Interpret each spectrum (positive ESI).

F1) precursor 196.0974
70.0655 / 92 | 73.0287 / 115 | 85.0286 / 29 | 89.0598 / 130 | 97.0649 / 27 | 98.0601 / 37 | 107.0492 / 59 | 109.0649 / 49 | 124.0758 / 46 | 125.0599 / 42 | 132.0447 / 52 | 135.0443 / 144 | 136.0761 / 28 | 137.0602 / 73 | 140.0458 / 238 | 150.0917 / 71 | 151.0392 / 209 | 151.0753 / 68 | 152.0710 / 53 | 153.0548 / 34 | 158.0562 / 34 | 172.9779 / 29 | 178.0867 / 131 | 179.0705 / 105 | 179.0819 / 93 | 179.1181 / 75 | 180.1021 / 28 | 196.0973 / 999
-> Ion formula probably C10H14NO3+. (p = 0.78). It comes off at 55 s.
Fragment ions: 70.0655 C4H8N+; 73.0287 C3H5O2+; 85.0286 C4H5O2+; 89.0598 C4H9O2+; 97.0649 C6H9O+ (C4H5NO2 lost); 98.0601 C5H8NO+ (C5H6O2 lost); 107.0492 C7H7O+ (C3H7NO2 lost); 109.0649 C7H9O+ (C3H5NO2 lost); 124.0758 C7H10NO+ (C3H4O2 lost); 125.0599 C7H9O2+ (C3H5NO lost); 132.0447 C8H6NO+ (C2H8O2 lost); 135.0443 C8H7O2+ (C2H7NO lost); 136.0761 C8H10NO+ (C2H4O2 lost); 137.0602 C8H9O2+ (C2H5NO lost); 150.0917 C9H12NO+ (CH2O2 lost); 151.0392 C8H7O3+ (C2H7N lost); 151.0753 C9H11O2+ (CH3NO lost); 152.0710 C8H10NO2+ (C2H4O lost); 153.0548 C8H9O3+ (C2H5N lost); 178.0867 C10H12NO2+ (H2O lost); 179.0705 C10H11O3+ (NH3 lost); 196.0973 C10H14NO3+ (precursor)

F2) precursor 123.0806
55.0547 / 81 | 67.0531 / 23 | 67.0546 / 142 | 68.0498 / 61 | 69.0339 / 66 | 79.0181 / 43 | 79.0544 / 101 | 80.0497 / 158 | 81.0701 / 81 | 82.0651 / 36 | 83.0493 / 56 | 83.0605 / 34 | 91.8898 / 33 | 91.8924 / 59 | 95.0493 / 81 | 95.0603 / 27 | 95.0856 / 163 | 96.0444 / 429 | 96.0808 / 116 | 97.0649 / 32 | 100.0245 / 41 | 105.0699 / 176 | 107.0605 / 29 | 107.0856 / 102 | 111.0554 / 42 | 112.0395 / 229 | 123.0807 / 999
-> Ion C8H11O+, likely [M+H]+ of C8H10O; structure open. It comes off at 55 s.

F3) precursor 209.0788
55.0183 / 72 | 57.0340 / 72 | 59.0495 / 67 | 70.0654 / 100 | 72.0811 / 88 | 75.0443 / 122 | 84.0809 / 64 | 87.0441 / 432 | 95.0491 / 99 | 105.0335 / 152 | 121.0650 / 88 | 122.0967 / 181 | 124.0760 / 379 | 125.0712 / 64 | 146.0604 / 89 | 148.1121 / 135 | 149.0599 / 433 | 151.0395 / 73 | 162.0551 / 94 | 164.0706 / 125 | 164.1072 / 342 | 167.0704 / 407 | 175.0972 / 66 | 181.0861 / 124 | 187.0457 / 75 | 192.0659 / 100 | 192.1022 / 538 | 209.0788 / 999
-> Low-mass fragments fit 95.0491 C6H7O+, 87.0441 C4H7O2+, 75.0443 C3H7O2+, 72.0811 C4H10N+, 70.0654 C4H8N+, 59.0495 C3H7O+, 57.0340 C3H5O+, 55.0183 C3H3O+. No confident formula. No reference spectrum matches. It comes off at 56 s.

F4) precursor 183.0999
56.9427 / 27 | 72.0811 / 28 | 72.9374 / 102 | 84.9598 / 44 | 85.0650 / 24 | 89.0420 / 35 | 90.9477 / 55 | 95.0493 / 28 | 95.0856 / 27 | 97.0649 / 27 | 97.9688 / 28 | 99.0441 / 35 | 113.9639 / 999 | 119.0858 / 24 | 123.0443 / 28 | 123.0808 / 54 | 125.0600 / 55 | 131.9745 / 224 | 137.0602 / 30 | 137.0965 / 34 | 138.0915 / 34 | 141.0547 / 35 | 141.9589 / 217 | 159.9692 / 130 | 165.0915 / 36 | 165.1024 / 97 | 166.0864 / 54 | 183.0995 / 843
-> Likely inorganic or metal-containing ion. (p = 0.80). It comes off at 56 s.

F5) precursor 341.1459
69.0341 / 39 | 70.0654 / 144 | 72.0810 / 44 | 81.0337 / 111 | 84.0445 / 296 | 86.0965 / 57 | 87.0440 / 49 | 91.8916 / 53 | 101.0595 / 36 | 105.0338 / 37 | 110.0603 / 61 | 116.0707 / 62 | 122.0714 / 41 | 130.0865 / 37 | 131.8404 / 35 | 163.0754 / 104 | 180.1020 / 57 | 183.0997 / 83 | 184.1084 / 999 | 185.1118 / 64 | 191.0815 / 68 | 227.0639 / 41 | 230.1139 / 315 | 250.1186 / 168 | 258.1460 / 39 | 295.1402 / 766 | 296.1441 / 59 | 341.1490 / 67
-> Ion C14H21N4O6+, likely [M+H]+ of C14H20N4O6; structure open. (p = 0.85). It comes off at 57 s.
Fragment ions: 70.0654 C4H8N+; 72.0810 C4H10N+; 81.0337 C5H5O+; 84.0445 C4H6NO+; 86.0965 C5H12N+; 87.0440 C4H7O2+; 110.0603 C6H8NO+; 116.0707 C5H10NO2+; 122.0714 C6H8N3+; 163.0754 C10H11O2+; 180.1020 C10H14NO2+; 184.1084 C8H14N3O2+; 191.0815 C10H11N2O2+; 230.1139 C9H16N3O4+; 250.1186 C12H16N3O3+ (C2H5NO3 lost); 295.1402 C13H19N4O4+ (CH2O2 lost); 341.1490 C14H21N4O6+ (precursor)

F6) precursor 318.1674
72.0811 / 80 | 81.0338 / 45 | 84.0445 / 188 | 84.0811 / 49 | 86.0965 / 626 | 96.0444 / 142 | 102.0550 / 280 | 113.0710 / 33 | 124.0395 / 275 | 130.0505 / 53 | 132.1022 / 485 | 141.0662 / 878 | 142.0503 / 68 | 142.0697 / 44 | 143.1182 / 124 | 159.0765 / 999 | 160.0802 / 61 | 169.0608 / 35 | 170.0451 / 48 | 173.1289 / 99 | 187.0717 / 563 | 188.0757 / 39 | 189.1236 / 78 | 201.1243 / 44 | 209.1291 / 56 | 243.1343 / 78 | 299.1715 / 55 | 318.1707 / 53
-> Tentatively Gly-Glu-Leu, CC(C)CC(NC(=O)C(CCC(=O)O)NC(=O)CN)C(=O)O or a related isomer (C13H23N3O6, [M+H]+). Class: Carboxylic acids and derivatives. (p = 0.51). It comes off at 57 s.
Structure candidates for C13H23N3O6 [M+H]+, most likely first: Gly-Glu-Leu, CC(C)CC(NC(=O)C(CCC(=O)O)NC(=O)CN)C(=O)O (33%); Gly-Glu-Ile, CCC(C)C(NC(=O)C(CCC(=O)O)NC(=O)CN)C(=O)O (9%); other (58%)
Fragment ions: 72.0811 C4H10N+; 81.0338 C5H5O+; 84.0445 C4H6NO+; 84.0811 C5H10N+; 86.0965 C5H12N+; 96.0444 C5H6NO+; 102.0550 C4H8NO2+; 124.0395 C6H6NO2+; 130.0505 C5H8NO3+; 132.1022 C6H14NO2+; 141.0662 C6H9N2O2+; 142.0503 C6H8NO3+; 143.1182 C7H15N2O+; 159.0765 C6H11N2O3+; 170.0451 C7H8NO4+; 173.1289 C8H17N2O2+; 187.0717 C7H11N2O4+; 189.1236 C8H17N2O3+; 201.1243 C9H17N2O3+; 209.1291 C11H17N2O2+; 243.1343 C11H19N2O4+ (C2H5NO2 lost)

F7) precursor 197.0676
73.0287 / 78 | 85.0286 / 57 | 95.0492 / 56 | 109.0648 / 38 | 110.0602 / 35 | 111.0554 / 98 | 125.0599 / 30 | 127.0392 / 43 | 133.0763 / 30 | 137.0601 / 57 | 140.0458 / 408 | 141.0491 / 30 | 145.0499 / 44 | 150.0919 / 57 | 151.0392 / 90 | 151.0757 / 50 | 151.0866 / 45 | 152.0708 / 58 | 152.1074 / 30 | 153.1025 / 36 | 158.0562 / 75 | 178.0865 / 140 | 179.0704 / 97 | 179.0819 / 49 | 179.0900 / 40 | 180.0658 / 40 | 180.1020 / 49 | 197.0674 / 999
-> Low-mass fragments fit 152.0708 C8H10NO2+, 151.0757 C9H11O2+, 145.0499 C6H9O4+, 140.0458 C5H6N3O2+, 137.0601 C8H9O2+, 133.0763 C8H9N2+, 127.0392 C6H7O3+, 125.0599 C7H9O2+, 111.0554 C5H7N2O+, 95.0492 C6H7O+, 73.0287 C3H5O2+. No confident formula. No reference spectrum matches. It comes off at 58 s.

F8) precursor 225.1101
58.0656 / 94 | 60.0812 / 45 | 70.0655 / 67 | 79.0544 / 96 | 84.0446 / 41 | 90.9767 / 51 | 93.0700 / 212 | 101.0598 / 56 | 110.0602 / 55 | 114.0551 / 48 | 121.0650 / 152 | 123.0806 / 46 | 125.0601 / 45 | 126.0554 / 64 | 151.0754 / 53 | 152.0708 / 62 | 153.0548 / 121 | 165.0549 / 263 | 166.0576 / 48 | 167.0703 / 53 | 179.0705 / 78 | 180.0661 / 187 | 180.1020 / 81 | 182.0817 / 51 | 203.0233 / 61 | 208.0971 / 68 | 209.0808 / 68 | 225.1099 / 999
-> Low-mass fragments fit 153.0548 C8H9O3+, 152.0708 C8H10NO2+, 101.0598 C5H9O2+, 70.0655 C4H8N+, 60.0812 C3H10N+, 58.0656 C3H8N+. No confident formula. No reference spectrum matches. It comes off at 58 s.

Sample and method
Organism: Homo sapiens
Instrument: Q Exactive
Study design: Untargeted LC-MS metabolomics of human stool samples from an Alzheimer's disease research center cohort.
Run details: material: stool
Data set: U19 Stanford ADRC Samples
